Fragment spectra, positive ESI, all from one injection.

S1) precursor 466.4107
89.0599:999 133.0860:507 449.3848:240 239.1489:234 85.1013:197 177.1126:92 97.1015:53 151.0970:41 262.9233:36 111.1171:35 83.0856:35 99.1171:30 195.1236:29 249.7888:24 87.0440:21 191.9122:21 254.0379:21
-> [M+NH4]+ of C25H52O6; a weak lead is CCCCCCCCCCCCCCCOCCOCCOCCOCCOCCO or something close to it. Class: Organooxygen compounds. Retention time: 7.5 min.
Assigned peaks: 85.1013 C6H13+; 97.1015 C7H13+; 151.0970 C6H15O4+; 239.1489 C10H23O6+; 449.3848 C25H53O6+ (NH3 lost)
Chance of each structure for C25H52O6 [M+NH4]+: 53% CCCCCCCCCCCCCCCOCCOCCOCCOCCOCCO; 47% other

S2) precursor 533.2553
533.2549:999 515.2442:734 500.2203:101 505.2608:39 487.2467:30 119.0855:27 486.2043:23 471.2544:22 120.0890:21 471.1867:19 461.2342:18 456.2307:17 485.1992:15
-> Ion C33H33N4O3+, likely [M+H]+ of C33H32N4O3; structure open. Class: Tetrapyrroles and derivatives. Retention time: 7.5 min.
Assigned peaks: 500.2203 C32H28N4O2+•; 505.2608 C32H33N4O2+ (CO lost); 515.2442 C33H31N4O2+ (H2O lost); 533.2549 C33H33N4O3+ (precursor)

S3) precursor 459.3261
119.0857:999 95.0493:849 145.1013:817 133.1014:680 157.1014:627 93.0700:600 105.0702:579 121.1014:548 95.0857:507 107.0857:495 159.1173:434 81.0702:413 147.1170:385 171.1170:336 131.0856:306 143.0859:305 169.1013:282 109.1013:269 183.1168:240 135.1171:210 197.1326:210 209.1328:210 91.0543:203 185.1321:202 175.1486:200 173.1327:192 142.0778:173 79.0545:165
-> Tentative composition C32H43O2+. Retention time: 7.6 min.
Assigned peaks: 79.0545 C6H7+; 81.0702 C6H9+; 91.0543 C7H7+; 93.0700 C7H9+; 95.0493 C6H7O+; 95.0857 C7H11+; 105.0702 C8H9+; 107.0857 C8H11+; 109.1013 C8H13+; 119.0857 C9H11+; 121.1014 C9H13+; 131.0856 C10H11+; 133.1014 C10H13+; 135.1171 C10H15+; 142.0778 C11H10+•; 143.0859 C11H11+; 145.1013 C11H13+; 147.1170 C11H15+; 157.1014 C12H13+; 159.1173 C12H15+; 169.1013 C13H13+; 171.1170 C13H15+; 173.1327 C13H17+; 175.1486 C13H19+; 183.1168 C14H15+; 185.1321 C14H17+; 197.1326 C15H17+; 209.1328 C16H17+
Chance of each structure for C32H42O2 [M+H]+: 18% CC(C=CC=C(C)C=CC=O)=CC=CC=C(C)C=CC=C(C)C=CC1=C(C)CC(O)CC1(C)C; 82% other

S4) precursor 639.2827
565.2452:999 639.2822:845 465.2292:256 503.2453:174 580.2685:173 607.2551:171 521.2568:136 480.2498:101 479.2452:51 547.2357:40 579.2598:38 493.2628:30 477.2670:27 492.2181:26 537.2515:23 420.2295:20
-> Tentative composition C36H39N4O7+. Retention time: 7.7 min.
Assigned peaks: 480.2498 C27H34N3O5+; 547.2357 C33H31N4O4+ (C3H8O3 lost); 565.2452 C33H33N4O5+ (C3H6O2 lost); 607.2551 C35H35N4O6+ (CH4O lost); 639.2822 C36H39N4O7+ (precursor)

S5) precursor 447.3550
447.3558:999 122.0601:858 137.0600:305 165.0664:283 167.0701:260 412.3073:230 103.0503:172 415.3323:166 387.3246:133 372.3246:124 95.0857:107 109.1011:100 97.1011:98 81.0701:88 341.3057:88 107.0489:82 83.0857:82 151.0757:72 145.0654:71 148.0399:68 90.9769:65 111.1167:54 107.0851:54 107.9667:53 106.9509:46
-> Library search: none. Formula: undetermined. Small ions: 151.0757 C9H11O2+, 137.0600 C8H9O2+, 122.0601 C7H8NO+, 111.1167 C8H15+, 109.1011 C8H13+, 107.0851 C8H11+, 107.0489 C7H7O+, 103.0503 C3H7N2O2+, 97.1011 C7H13+, 95.0857 C7H11+, 83.0857 C6H11+, 81.0701 C6H9+. Retention time: 7.7 min.

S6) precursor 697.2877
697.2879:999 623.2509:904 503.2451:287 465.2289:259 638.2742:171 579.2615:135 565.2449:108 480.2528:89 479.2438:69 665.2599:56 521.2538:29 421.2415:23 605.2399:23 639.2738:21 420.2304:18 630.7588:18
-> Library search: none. Formula candidates: C37H45O13+ 0.28; C38H41N4O9+ 0.11. Losses from the precursor: C5H8O4 to 565.2449. Retention time: 7.7 min.

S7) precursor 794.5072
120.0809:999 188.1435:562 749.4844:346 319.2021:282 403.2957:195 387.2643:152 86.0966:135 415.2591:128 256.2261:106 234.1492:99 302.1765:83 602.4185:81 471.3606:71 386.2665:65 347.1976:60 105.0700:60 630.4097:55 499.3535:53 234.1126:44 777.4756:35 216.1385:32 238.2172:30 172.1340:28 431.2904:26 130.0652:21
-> Ion C44H68N5O8+, likely [M+NH4]+ of C44H64N4O8; structure open. Retention time: 7.8 min.
Assigned peaks: 86.0966 C5H12N+; 105.0700 C8H9+; 120.0809 C8H10N+; 188.1435 C13H18N+; 234.1126 C13H16NO3+; 234.1492 C14H20NO2+; 302.1765 C18H24NO3+; 319.2021 C18H27N2O3+; 347.1976 C19H27N2O4+; 387.2643 C23H35N2O3+; 403.2957 C24H39N2O3+; 415.2591 C24H35N2O4+; 499.3535 C30H47N2O4+; 630.4097 C35H56N3O7+; 749.4844 C43H65N4O7+ (CH3NO lost)

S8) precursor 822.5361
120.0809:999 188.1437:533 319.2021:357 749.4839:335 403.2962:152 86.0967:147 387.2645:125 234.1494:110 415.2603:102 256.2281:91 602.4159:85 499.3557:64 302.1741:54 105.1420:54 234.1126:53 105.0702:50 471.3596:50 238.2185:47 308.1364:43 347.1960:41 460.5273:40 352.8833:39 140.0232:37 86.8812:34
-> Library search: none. Formula: undetermined. Small ions: 120.0809 C8H10N+, 86.0967 C5H12N+. Retention time: 7.8 min.

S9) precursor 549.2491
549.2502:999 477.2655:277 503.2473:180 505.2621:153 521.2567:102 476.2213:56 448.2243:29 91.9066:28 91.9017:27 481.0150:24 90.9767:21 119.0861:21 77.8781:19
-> Tentative composition C33H33N4O4+. Retention time: 7.8 min.
Assigned peaks: 119.0861 C9H11+; 477.2655 C31H33N4O+ (C2O3 lost); 505.2621 C32H33N4O2+ (CO2 lost); 521.2567 C32H33N4O3+ (CO lost); 549.2502 C33H33N4O4+ (precursor)
Chance of each structure for C33H32N4O4 [M+H]+: 9% C=Cc1c(C)c2cc3nc4c5c6[nH]c(cc7nc(cc1[nH]2)C(C)=C7CC)c(C)c6C(=O)OC5(O)C(=O)CCC4C3C; 5% C=CC1=C(C)c2cc3[nH]c(c4c5[nH]c(cc6nc(cc1n2)C(C)=C6CC)c(C)c5C(=O)OC4=O)C(CCC=O)C3C (in silico); 86% other

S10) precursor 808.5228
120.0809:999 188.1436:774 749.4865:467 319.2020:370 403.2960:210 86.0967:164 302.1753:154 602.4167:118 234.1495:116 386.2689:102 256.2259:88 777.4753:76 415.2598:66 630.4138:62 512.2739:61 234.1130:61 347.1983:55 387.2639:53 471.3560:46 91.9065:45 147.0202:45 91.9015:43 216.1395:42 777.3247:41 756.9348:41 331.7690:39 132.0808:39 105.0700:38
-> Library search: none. Formula: undetermined. Small ions: 120.0809 C8H10N+, 86.0967 C5H12N+. Retention time: 7.8 min.

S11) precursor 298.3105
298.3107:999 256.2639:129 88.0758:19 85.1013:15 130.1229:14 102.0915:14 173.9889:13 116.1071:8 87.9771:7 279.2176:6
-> Ion C19H40NO+, likely [M+H]+ of C19H39NO; structure open. Class: Fatty Acyls. Retention time: 7.8 min.
Assigned peaks: 85.1013 C6H13+; 88.0758 C4H10NO+; 102.0915 C5H12NO+; 116.1071 C6H14NO+; 130.1229 C7H16NO+; 256.2639 C16H34NO+ (C3H6 lost); 298.3107 C19H40NO+ (precursor)
Chance of each structure for C19H39NO [M+H]+: 24% Hexadecanoic acid propylamide, CCCCCCCCCCCCCCCC(=O)NCCC; 76% other

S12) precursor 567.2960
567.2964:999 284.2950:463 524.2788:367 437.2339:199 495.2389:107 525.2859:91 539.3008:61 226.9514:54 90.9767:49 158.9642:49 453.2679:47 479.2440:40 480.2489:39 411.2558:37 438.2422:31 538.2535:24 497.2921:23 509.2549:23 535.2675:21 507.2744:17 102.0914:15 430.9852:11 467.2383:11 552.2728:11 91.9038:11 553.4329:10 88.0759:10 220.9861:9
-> Ion C34H39N4O4+, likely [M+H]+ of C34H38N4O4; structure open. Class: Tetrapyrroles and derivatives. Retention time: 7.8 min.
Assigned peaks: 411.2558 C27H31N4+; 437.2339 C28H29N4O+; 438.2422 C30H32NO2+; 453.2679 C31H35NO2+•; 479.2440 C30H31N4O2+ (C4H8O2 lost); 495.2389 C30H31N4O3+ (C4H8O lost); 497.2921 C31H37N4O2+ (C3H2O2 lost); 509.2549 C31H33N4O3+ (C3H6O lost); 525.2859 C32H37N4O3+ (C2H2O lost); 539.3008 C33H39N4O3+ (CO lost); 567.2964 C34H39N4O4+ (precursor)
Chance of each structure for C34H38N4O4 [M+H]+: 23% CCC1c2cc3[nH]c4c(c5nc(cc6[nH]c(cc(n2)C1C)c(C(C)=O)c6C)C(C)C5CCC(=O)OC)CC(=O)c4c3C; 10% CCC1c2cc3[nH]c4c(c5nc(cc6[nH]c(cc(n2)C1C)c(C(C)=O)c6C)C(C)C5CCC(=O)CO)CC(=O)c4c3C; 4% CCC1c2cc3[nH]c4c(c3C)C(=O)C(C)c4c3nc(cc4[nH]c(cc(n2)C1C)c(C(C)=O)c4C)C(C)C3CCC(=O)O; 63% other

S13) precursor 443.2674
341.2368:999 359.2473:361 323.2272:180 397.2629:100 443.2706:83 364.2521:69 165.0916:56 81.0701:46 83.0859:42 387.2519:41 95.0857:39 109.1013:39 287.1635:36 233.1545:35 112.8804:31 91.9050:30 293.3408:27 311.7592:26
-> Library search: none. Formula candidates: C21H39N4O4S+ 0.12. Losses from the precursor: CH2O2 to 397.2629. Small ions: 165.0916 C10H13O2+. Retention time: 7.9 min.

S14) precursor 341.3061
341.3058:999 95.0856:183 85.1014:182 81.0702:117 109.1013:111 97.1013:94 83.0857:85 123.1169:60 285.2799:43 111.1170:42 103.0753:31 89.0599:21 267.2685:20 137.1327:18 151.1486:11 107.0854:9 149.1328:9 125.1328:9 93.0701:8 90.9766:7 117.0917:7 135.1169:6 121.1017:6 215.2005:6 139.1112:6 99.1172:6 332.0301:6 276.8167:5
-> Probably MG 18:0, C21H42O4, as [M+H-H2O]+. Retention time: 7.9 min.
Assigned peaks: 81.0702 C6H9+; 83.0857 C6H11+; 85.1014 C6H13+; 93.0701 C7H9+; 95.0856 C7H11+; 97.1013 C7H13+; 103.0753 C5H11O2+; 107.0854 C8H11+; 109.1013 C8H13+; 111.1170 C8H15+; 123.1169 C9H15+; 125.1328 C9H17+; 137.1327 C10H17+; 149.1328 C11H17+; 151.1486 C11H19+; 267.2685 C18H35O+ (C3H6O2 lost); 285.2799 C18H37O2+ (C3H4O lost); 341.3058 C21H41O3+ (precursor)

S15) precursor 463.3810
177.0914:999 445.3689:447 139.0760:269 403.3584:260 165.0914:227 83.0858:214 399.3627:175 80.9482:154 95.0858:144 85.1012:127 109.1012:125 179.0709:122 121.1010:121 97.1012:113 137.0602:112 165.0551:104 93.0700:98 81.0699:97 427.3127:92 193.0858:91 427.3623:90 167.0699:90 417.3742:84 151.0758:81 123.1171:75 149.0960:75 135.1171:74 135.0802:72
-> Ion C29H51O4+, likely [M+H]+ of C29H50O4; structure open. Retention time: 7.9 min.
Assigned peaks: 81.0699 C6H9+; 83.0858 C6H11+; 85.1012 C6H13+; 93.0700 C7H9+; 95.0858 C7H11+; 97.1012 C7H13+; 109.1012 C8H13+; 121.1010 C9H13+; 123.1171 C9H15+; 135.0802 C9H11O+; 135.1171 C10H15+; 137.0602 C8H9O2+; 139.0760 C8H11O2+; 149.0960 C10H13O+; 151.0758 C9H11O2+; 165.0551 C9H9O3+; 165.0914 C10H13O2+; 167.0699 C9H11O3+; 177.0914 C11H13O2+; 179.0709 C10H11O3+; 193.0858 C11H13O3+; 399.3627 C28H47O+ (CH2O2 + H2O lost); 403.3584 C27H47O2+ (C2H4O2 lost); 417.3742 C28H49O2+ (CH2O2 lost); 445.3689 C29H49O3+ (H2O lost)
Chance of each structure for C29H50O4 [M+H]+: 12% CC1=C(C)C(=O)C2(CCC(C)(O)CCCC(C)CCCC(C)CCCC(C)C)OC2(C)C1=O; 8% Alpha-Tocospiro A, CC(=O)C1(O)C(C)=C(C)C(=O)C12CCC(C)(CCCC(C)CCCC(C)CCCC(C)C)O2; 8% CC1=C(CCC(C)(O)CCCC(C)CCCC(C)CCCC(C)C)C(=O)C2(C)OC2(C)C1=O; 6% CC(=O)C12OC(C)(CCCC(C)CCCC(C)CCCC(C)C)CCC1(O)C(=O)C(C)=C2C; 4% CC1=C(C)C(=O)C2(CCC(C)(CCCC(C)CCCC(C)CCCC(C)C)O2)C(C)(O)C1=O; 62% other

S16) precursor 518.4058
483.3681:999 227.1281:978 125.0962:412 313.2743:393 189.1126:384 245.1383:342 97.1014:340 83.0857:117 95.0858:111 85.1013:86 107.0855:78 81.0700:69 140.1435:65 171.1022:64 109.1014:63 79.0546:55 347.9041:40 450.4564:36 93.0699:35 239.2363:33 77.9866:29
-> Tentative composition C28H56NO7+. Retention time: 8.0 min.
Assigned peaks: 79.0546 C6H7+; 81.0700 C6H9+; 83.0857 C6H11+; 85.1013 C6H13+; 95.0858 C7H11+; 97.1014 C7H13+; 107.0855 C8H11+; 109.1014 C8H13+; 125.0962 C8H13O+; 171.1022 C9H15O3+; 189.1126 C9H17O4+; 227.1281 C12H19O4+; 245.1383 C12H21O5+; 313.2743 C19H37O3+; 483.3681 C28H51O6+ (H2O + NH3 lost)

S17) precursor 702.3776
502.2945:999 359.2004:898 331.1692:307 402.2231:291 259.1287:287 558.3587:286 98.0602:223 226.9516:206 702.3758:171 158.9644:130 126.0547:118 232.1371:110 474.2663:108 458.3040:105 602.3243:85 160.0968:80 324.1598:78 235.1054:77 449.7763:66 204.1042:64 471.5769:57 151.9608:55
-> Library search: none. Formula: undetermined. Small ions: 160.0968 C7H14NO3+, 126.0547 C6H8NO2+, 98.0602 C5H8NO+. Retention time: 8.1 min.

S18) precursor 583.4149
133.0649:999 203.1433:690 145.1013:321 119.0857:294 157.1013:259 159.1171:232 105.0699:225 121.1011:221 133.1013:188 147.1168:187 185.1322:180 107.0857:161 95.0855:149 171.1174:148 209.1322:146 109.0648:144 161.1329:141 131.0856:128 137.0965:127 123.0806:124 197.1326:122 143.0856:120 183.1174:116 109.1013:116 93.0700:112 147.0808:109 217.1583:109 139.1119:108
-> [M+H]+ of C40H54O3; a weak lead is 4',4'-dihydroxyechinenone, CC(C=CC=C(C)C=CC1=C(C)C(=O)CCC1(C)C)=CC=CC=C(C)C=CC=C(C)C=CC1=C(C)C(O)(O)CCC1(C)C or something close to it. Class: Prenol lipids. Retention time: 8.1 min.
Assigned peaks: 93.0700 C7H9+; 95.0855 C7H11+; 105.0699 C8H9+; 107.0857 C8H11+; 109.0648 C7H9O+; 109.1013 C8H13+; 119.0857 C9H11+; 121.1011 C9H13+; 123.0806 C8H11O+; 131.0856 C10H11+; 133.0649 C9H9O+; 133.1013 C10H13+; 137.0965 C9H13O+; 139.1119 C9H15O+; 143.0856 C11H11+; 145.1013 C11H13+; 147.0808 C10H11O+; 147.1168 C11H15+; 157.1013 C12H13+; 159.1171 C12H15+; 161.1329 C12H17+; 171.1174 C13H15+; 183.1174 C14H15+; 185.1322 C14H17+; 197.1326 C15H17+; 203.1433 C14H19O+; 209.1322 C16H17+; 217.1583 C15H21O+

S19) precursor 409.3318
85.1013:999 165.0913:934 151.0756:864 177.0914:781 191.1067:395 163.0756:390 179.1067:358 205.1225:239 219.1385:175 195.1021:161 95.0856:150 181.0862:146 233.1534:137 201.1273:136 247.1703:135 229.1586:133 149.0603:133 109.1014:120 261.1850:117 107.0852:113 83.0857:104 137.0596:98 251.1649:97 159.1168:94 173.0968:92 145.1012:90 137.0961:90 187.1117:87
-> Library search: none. Formula candidates: C25H45O4+ 0.88. If C25H45O4+: peaks explained: 251.1649 C15H23O3+, 219.1385 C14H19O2+, 205.1225 C13H17O2+, 201.1273 C14H17O+, 195.1021 C11H15O3+, 191.1067 C12H15O2+, 187.1117 C13H15O+, 181.0862 C10H13O3+, 179.1067 C11H15O2+, 177.0914 C11H13O2+, 173.0968 C12H13O+, 165.0913 C10H13O2+, 163.0756 C10H11O2+, 159.1168 C12H15+, 151.0756 C9H11O2+, 149.0603 C9H9O2+, 145.1012 C11H13+, 137.0961 C9H13O+, 137.0596 C8H9O2+, 109.1014 C8H13+, 107.0852 C8H11+, 95.0856 C7H11+, 85.1013 C6H13+, 83.0857 C6H11+. Retention time: 8.1 min.

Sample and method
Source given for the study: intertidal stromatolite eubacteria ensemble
MS platform: Q Exactive
Study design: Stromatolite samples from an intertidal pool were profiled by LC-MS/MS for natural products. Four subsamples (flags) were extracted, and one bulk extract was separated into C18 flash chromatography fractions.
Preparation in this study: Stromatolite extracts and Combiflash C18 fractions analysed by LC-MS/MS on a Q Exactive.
Setting: intertidal pool
Title: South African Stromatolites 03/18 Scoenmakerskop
